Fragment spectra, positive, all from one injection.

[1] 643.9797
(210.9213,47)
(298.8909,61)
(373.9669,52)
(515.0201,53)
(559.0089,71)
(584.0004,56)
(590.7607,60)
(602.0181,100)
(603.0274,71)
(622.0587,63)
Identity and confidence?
Reads as inorganic or metal-containing ion. Observed at 1.5 min.

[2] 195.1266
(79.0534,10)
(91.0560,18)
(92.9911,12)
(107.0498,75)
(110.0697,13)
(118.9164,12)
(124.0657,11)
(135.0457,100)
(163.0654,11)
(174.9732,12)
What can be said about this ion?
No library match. No formula scored well. Observed at 4.0 min.

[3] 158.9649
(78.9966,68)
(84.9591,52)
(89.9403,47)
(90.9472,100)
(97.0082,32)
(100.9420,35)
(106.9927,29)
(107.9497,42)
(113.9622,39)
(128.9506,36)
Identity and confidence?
Reads as inorganic or metal-containing ion. Observed at 0.9 min.

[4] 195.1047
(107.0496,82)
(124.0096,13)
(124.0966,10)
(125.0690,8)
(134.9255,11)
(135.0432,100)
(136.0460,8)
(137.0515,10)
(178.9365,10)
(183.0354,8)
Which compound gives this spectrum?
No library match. No formula scored well. Observed at 2.5 min.

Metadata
Mass spectrometer: maXis
Method: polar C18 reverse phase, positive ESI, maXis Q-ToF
Run type: pooled QC
Dataset: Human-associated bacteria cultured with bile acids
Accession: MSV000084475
